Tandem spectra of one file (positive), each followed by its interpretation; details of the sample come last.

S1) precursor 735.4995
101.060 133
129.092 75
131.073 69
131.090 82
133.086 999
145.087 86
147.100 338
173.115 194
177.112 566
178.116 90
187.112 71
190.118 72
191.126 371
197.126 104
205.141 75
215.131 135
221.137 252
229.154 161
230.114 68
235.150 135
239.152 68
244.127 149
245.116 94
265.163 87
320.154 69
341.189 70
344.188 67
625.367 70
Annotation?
Low-mass fragments fit 133.086 C6H13O3+, 101.060 C5H9O2+. RT 437 s.

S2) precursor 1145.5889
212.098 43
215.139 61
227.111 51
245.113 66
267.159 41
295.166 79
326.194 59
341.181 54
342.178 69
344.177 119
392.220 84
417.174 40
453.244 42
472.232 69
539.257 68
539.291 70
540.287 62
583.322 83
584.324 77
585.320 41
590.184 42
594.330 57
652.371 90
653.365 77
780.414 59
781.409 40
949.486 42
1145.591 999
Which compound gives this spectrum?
Ion C59H89N2O20+, likely [M+H]+ of C59H88N2O20; structure open. This scan alone may not settle the call. Confidence 0.81. RT 450 s.
Peak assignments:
  m/z 215.139 C10H19N2O3+
  m/z 227.111 C8H19O7+
  m/z 245.113 C10H17N2O5+
  m/z 267.159 C15H23O4+
  m/z 295.166 C15H23N2O4+
  m/z 326.194 C17H28NO5+
  m/z 341.181 C17H27NO6+•
  m/z 342.178 C16H26N2O6+•
  m/z 392.220 C25H30NO3+
  m/z 417.174 C19H29O10+
  m/z 472.232 C26H34NO7+
  m/z 652.371 C27H58NO16+
  m/z 1145.591 precursor
Candidates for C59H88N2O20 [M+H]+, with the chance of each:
  0.34 efrotomycin, CC=CC=CC1OC(O)(C(CC)C(=O)NCC=CC=C(C)C(OC)C(C)C2OC(C=CC=CC=C(C)C(=O)c3c(O)ccn(C)c3=O)C(O)C2O)C(O)C(OC2OC(C)C(OC3OC(C)C(OC)C(O)C3OC)C(OC)C2O)C1(C)C
  0.66 none of these

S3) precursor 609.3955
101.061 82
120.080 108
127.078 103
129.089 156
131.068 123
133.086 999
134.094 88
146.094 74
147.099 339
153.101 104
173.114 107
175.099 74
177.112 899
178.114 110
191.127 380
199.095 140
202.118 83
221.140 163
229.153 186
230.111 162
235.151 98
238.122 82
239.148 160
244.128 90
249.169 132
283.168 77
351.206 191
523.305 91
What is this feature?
Low-mass fragments fit 133.086 C6H13O3+, 120.080 C8H10N+. RT 433 s.

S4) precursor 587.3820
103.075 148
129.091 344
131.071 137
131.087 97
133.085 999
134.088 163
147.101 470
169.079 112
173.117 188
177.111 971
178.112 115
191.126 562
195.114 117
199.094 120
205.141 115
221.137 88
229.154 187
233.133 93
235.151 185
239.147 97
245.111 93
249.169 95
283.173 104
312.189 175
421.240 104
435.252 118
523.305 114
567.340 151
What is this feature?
Low-mass fragments fit 129.091 C7H13O2+, 103.075 C5H11O2+. RT 434 s.

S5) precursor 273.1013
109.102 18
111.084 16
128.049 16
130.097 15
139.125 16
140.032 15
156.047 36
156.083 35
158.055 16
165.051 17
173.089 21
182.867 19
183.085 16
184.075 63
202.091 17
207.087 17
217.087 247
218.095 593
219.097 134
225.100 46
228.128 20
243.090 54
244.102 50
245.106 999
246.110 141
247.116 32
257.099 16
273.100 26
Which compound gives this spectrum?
Ion C18H13N2O+, likely [M+H]+ of C18H12N2O; structure open. Confidence 0.78. RT 446 s.
Peak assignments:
  m/z 184.075 C12H10NO+
  m/z 217.087 C16H11N+•
  m/z 218.095 C16H12N+
  m/z 243.090 C17H11N2+
  m/z 245.106 C17H13N2+
  m/z 273.100 precursor

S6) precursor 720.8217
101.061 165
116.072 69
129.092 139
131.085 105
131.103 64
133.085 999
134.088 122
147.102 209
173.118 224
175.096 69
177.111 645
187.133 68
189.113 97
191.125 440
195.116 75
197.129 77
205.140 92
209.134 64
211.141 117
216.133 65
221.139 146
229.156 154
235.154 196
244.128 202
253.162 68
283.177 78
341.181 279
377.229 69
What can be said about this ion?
Low-mass fragments fit 147.102 C7H15O3+, 131.085 C10H11+. RT 437 s.

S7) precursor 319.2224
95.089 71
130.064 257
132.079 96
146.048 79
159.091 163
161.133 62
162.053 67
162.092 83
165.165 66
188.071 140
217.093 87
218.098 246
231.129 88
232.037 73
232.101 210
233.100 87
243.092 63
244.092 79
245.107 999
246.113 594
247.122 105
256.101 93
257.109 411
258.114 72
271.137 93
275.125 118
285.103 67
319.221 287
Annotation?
Best ion formula, uncertain: C18H32NaO3+. Another ion of the same compound would help confirm this. Much of the strong signal is not assigned to this ion. RT 495 s.

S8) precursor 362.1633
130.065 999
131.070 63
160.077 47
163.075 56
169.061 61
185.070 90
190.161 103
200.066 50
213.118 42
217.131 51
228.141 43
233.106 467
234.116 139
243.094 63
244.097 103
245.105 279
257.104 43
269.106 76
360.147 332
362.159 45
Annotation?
Low-mass fragments fit 130.065 C9H8N+. RT 493 s.

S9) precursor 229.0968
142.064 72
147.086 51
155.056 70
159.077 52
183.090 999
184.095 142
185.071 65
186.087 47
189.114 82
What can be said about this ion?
Best ion formula, uncertain: C13H13N2O2+. This spectrum alone may not be enough to confirm it. Confidence 0.64. RT 491 s.
Peak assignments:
  m/z 142.064 C10H8N+
  m/z 183.090 C12H11N2+
  m/z 185.071 C11H9N2O+
Candidates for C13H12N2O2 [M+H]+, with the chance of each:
  0.32 CC1=NC(C(=O)O)Cc2c1[nH]c1ccccc21
  0.68 none of these

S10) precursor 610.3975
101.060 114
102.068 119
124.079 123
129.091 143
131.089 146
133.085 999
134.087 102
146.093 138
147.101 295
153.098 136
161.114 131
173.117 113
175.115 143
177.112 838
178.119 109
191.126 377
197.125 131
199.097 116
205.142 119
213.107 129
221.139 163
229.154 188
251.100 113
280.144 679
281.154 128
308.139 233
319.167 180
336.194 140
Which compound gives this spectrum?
Low-mass fragments fit 173.117 C9H17O3+, 101.060 C5H9O2+. RT 426 s.

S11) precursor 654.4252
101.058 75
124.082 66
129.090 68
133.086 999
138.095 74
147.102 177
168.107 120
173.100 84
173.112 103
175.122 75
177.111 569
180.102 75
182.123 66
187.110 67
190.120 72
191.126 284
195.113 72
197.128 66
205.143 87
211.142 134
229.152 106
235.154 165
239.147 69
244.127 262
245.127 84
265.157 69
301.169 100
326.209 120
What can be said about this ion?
Low-mass fragments fit 147.102 C7H15O3+, 133.086 C6H13O3+. RT 424 s.

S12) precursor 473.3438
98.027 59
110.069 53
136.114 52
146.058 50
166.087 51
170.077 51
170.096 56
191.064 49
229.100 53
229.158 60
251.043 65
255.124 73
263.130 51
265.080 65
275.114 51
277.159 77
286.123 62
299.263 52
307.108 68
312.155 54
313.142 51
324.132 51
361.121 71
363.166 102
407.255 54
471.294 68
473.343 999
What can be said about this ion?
Best ion formula, uncertain: C24H50NaO7+. Another ion of the same compound would help confirm this. RT 560 s.

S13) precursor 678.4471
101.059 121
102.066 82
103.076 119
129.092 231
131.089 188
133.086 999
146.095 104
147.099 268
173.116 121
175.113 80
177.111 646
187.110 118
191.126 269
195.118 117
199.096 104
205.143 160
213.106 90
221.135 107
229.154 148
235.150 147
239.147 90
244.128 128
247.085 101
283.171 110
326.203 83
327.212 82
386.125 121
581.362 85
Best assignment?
Low-mass fragments fit 146.095 C10H12N+, 133.086 C6H13O3+. RT 442 s.

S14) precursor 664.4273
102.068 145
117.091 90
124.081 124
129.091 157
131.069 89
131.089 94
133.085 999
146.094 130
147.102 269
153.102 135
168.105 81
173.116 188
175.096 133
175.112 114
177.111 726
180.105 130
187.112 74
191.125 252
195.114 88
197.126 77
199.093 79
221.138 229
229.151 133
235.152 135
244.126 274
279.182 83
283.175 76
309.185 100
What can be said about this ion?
Low-mass fragments fit 147.102 C7H15O3+, 129.091 C7H13O2+, 117.091 C6H13O2+. RT 414 s.

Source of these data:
Organism or sample type: Cutibacterium acnes
Instrument: maXis
Preparation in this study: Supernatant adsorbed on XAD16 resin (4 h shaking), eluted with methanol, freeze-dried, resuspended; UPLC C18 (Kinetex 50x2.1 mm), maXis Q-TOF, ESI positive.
Material: culture supernatant XAD16 extract
Setting: anaerobic culture
Medium: BHI liquid medium
Method: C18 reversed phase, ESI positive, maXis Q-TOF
Treatment: monoculture
Strain: KPA171202
Project: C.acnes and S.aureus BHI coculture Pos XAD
